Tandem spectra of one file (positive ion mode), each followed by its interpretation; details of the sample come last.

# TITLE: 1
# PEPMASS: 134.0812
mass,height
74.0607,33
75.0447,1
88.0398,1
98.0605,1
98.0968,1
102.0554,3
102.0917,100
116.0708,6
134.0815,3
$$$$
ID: Likely formula C5H11NO3 ([M+H]+, ion C5H12NO3+). Elutes at 61 s.

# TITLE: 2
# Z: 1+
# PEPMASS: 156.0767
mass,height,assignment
70.0660,3,
71.0498,1,
72.0814,7,C4H10N+ loss of C2N2O2
74.0970,4,
79.0549,4,
81.0705,2,
82.0529,2,
82.0657,7,C5H8N+ loss of CH2N2O2
83.0609,6,C4H7N2+ loss of C2H3NO2
84.0450,2,
84.0815,2,
85.0767,3,
86.0606,2,
93.0452,5,C5H5N2+ loss of CH5NO2
94.0657,4,
95.0607,7,C5H7N2+ loss of CH3NO2
96.0449,5,C5H6NO+ loss of CH4N2O
96.0812,6,
109.0525,11,
110.0606,13,
110.0716,100,C5H8N3+ loss of CH2O2
110.0970,2,
111.0808,8,
111.9594,2,
112.0762,3,
114.0552,7,C5H8NO2+ loss of CH2N2
120.0446,2,
120.0817,1,
124.0395,3,
125.0475,7,
128.0706,2,
130.0632,2,
138.0550,44,
138.0914,4,
139.0499,3,
156.0769,17,precursor
$$$$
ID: Tentatively histidine, NC(Cc1c[nH]cn1)C(=O)O or a related isomer (C6H9N3O2, [M+H]+). Confidence 0.63. Elutes at 60 s.
Candidates for C6H9N3O2 [M+H]+, with the chance of each: histidine, NC(Cc1c[nH]cn1)C(=O)O (0.31); other (0.69)

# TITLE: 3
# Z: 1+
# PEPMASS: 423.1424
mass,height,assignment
70.0658,4,C4H8N+
84.0812,1,
88.0763,4,C4H10NO+
99.0920,3,
100.0760,1,
123.0108,2,
125.0071,3,
134.0270,3,
143.0815,1,
153.1021,3,
169.1328,1,
181.1090,2,
194.2235,1,
210.0796,48,
211.0828,17,
212.0743,100,C10H14NO2S+
213.0781,10,
214.0206,2,
214.0788,20,
214.1202,6,C12H17NNaO+
232.0614,4,
$$$$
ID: Best ion formula, uncertain: C15H24N6NaO5S+. Another ion of the same compound would help confirm this. Confidence 0.71. Elutes at 83 s.

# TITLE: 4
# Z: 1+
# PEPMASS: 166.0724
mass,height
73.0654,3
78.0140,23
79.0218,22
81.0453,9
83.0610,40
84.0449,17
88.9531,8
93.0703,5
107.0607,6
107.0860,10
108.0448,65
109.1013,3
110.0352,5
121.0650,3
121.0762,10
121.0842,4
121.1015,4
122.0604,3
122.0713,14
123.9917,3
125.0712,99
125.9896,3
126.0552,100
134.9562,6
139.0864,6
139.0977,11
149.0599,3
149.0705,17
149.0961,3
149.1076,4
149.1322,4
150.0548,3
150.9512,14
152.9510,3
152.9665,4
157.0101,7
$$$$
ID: Best ion formula, uncertain: C6H8N5O+. A better scan would help confirm this. Much of the strong signal is not assigned to this ion. Elutes at 82 s.

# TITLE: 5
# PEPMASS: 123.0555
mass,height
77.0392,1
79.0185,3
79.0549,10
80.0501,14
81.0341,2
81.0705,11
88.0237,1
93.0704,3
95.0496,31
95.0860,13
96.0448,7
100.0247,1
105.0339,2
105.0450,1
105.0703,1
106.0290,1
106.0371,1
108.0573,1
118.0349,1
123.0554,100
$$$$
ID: Composition C6H7N2O+; not identified further. Elutes at 43 s.

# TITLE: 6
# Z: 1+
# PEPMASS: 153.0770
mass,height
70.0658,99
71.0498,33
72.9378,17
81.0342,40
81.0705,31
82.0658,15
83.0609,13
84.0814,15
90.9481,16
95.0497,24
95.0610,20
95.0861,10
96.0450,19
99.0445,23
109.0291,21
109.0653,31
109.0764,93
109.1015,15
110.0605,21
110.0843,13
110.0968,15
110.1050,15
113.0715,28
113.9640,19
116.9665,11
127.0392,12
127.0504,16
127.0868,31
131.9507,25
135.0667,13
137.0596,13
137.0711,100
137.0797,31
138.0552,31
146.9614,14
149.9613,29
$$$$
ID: Best ion formula, uncertain: C6H9N4O+. Much of the strong signal is not assigned to this ion. Elutes at 71 s.

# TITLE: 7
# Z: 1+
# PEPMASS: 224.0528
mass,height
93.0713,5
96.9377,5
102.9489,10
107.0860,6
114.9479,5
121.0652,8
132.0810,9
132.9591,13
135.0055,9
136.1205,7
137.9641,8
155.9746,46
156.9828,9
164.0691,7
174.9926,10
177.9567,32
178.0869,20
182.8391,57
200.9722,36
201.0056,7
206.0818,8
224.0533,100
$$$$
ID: Composition C8H11NNaO5+; not identified further. Another ion of the same compound would help confirm this. Much of the strong signal is not assigned to this ion. Elutes at 34 s.

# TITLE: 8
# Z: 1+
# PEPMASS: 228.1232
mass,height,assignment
70.0658,100,C4H8N+
71.0498,8,C4H7O+
72.0815,38,C4H10N+
73.0291,11,C3H5O2+
81.0344,8,C5H5O+
84.0815,28,C5H10N+
85.0290,31,C4H5O2+
86.0607,62,C4H8NO+
89.0425,18,
95.0610,10,
97.0290,12,C5H5O2+
112.0761,17,C6H10NO+
112.0875,26,
116.0710,15,C5H10NO2+
118.0867,54,C5H12NO2+
126.0547,8,C6H8NO2+
127.0867,8,
132.0662,9,C5H10NO3+ loss of C6H8O
137.0708,11,
139.0870,9,
140.1072,10,C8H14NO+ loss of C3H4O3
141.0661,9,
141.1108,11,
144.0766,27,
151.0875,8,
155.0819,10,
158.0813,33,C7H12NO3+ loss of C4H6O
169.0976,17,
170.0818,10,C8H12NO3+ loss of C3H6O
174.9694,10,
181.0968,10,
183.1204,14,
201.1319,47,
211.1131,46,
211.1445,9,
212.1033,11,
$$$$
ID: Best ion formula, uncertain: C11H18NO4+. The call may need more than this one scan. Confidence 0.60. Elutes at 68 s.

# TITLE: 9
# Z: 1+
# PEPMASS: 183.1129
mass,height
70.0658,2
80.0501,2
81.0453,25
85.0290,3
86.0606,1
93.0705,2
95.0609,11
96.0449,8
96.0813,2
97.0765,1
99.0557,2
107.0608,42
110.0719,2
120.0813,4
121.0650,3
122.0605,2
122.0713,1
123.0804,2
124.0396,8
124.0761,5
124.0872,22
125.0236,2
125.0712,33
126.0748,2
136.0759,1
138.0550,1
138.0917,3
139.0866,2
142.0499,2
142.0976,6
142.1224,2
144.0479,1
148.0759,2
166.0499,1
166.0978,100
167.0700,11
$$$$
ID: Best ion formula, uncertain: C9H15N2O2+. Elutes at 64 s.

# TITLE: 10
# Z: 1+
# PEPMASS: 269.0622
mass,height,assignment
70.0658,1,
73.0291,4,C3H5O2+
81.0341,2,
83.0610,1,
85.0289,4,C4H5O2+
88.0221,13,C3H6NS+
88.0398,37,C3H6NO2+
90.0179,11,C2H4NO3+
90.0377,4,
90.0442,1,
92.0335,3,
97.0290,2,
99.0446,2,
102.0554,12,C4H8NO2+
105.0011,1,
106.9971,2,
109.0288,2,
118.0865,4,
124.0053,5,
127.0391,3,
134.0271,100,C4H8NO2S+
135.0310,5,
136.0228,88,
136.0421,29,C4H10NO2S+
137.0456,1,
138.0384,26,C7H8NS+
138.9682,3,
154.0860,2,
154.0977,1,
167.9946,2,
168.0148,4,C4H10NO2S2+
169.0177,2,
170.0103,79,C7H8NS2+ loss of CH9NO4
198.9686,1,
223.0592,1,
240.0157,7,
$$$$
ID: [M+H]+ of C8H16N2O4S2; best candidate, uncertain: CNC(CSSCC(NC)C(=O)O)C(=O)O. Likely class: Carboxylic acids and derivatives. A better scan would help confirm this. Confidence 0.57. Elutes at 68 s.
Candidates for C8H16N2O4S2 [M+H]+, with the chance of each: CNC(CSSCC(NC)C(=O)O)C(=O)O (0.57); other (0.43)

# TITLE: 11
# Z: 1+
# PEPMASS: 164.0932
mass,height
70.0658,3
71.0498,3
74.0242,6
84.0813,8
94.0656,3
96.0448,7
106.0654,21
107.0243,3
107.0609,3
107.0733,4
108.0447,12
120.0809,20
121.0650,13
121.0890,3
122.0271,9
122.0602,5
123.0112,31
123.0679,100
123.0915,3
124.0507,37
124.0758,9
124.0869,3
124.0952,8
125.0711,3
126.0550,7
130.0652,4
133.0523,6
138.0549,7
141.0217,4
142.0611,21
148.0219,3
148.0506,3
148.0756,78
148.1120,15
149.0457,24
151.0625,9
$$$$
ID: Fragments with one fitting formula: 148.0756 C9H10NO+, 124.0758 C7H10NO+, 121.0650 C8H9O+, 120.0809 C8H10N+, 108.0447 C6H6NO+, 106.0654 C7H8N+, 96.0448 C5H6NO+, 84.0813 C5H10N+, 74.0242 C2H4NO2+. Formula: undetermined. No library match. Elutes at 74 s.

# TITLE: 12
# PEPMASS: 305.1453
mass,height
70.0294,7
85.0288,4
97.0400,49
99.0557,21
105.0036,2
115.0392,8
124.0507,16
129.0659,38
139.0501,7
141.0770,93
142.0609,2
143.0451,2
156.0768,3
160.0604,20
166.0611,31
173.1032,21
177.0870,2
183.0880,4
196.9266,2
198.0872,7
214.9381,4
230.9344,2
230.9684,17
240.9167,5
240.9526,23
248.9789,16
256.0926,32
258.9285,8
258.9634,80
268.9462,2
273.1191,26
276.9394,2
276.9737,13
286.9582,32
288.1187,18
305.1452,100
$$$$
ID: Mass differences fit NH3 to 288.1187, CH4O to 273.1191, C5H8O4 to 173.1032. Fragments with one fitting formula: 173.1032 C6H13N4O2+, 160.0604 C6H10NO4+, 141.0770 C5H9N4O+, 139.0501 C6H7N2O2+, 129.0659 C5H9N2O2+, 124.0507 C5H6N3O+, 99.0557 C4H7N2O+, 97.0400 C4H5N2O+. Formula: undetermined. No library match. Elutes at 52 s.

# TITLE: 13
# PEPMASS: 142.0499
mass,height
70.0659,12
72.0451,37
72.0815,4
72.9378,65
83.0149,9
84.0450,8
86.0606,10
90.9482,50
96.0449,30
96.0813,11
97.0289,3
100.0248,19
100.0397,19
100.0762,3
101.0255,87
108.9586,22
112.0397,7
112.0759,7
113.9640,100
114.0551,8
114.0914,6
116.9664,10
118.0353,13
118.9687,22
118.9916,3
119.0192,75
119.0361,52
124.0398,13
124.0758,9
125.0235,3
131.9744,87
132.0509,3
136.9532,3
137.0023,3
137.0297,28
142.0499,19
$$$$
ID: Composition C6H8NO3+; not identified further. A better scan would help confirm this. Much of the strong signal is not assigned to this ion. Elutes at 47 s.

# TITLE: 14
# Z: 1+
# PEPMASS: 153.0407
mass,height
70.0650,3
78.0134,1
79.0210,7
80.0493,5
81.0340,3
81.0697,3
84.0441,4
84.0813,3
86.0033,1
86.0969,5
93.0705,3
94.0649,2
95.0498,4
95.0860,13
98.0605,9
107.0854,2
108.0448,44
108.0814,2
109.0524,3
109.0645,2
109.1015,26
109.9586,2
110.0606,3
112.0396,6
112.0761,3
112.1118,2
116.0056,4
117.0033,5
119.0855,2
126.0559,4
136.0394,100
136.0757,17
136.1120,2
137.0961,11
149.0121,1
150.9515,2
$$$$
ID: Fragments with one fitting formula: 112.0396 C5H6NO2+, 108.0448 C6H6NO+, 98.0605 C5H8NO+. Formula: undetermined. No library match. Elutes at 86 s.

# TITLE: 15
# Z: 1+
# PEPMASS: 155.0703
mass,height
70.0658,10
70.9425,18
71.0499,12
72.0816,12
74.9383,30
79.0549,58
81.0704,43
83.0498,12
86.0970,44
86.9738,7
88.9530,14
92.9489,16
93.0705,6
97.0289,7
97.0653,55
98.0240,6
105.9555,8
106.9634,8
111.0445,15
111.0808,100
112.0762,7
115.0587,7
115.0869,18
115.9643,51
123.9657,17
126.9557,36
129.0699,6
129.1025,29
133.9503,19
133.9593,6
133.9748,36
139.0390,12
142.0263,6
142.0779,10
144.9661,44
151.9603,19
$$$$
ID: Mass differences fit CO2 to 111.0808, C2H2O3 to 81.0704. Fragments with one fitting formula: 139.0390 C7H7O3+, 111.0808 C7H11O+, 111.0445 C6H7O2+, 98.0240 C4H4NO2+, 97.0653 C6H9O+, 97.0289 C5H5O2+, 93.0705 C7H9+, 81.0704 C6H9+. Formula: undetermined. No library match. Elutes at 37 s.

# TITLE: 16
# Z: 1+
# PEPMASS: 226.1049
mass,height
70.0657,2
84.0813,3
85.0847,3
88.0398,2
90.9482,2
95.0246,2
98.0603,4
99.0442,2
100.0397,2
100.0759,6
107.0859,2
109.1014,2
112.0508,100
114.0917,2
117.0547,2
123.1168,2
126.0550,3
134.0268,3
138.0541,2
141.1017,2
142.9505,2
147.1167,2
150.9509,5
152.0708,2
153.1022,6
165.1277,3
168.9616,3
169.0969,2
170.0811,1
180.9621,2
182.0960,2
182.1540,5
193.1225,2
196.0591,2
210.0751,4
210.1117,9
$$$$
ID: Best ion formula, uncertain: C9H17NNaO4+. A better scan would help confirm this. Elutes at 93 s.

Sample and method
Species: Streptomyces scabies
Acquired on: Q Exactive
Extract: methanol
Genotype: wild type
Medium: MYM
Data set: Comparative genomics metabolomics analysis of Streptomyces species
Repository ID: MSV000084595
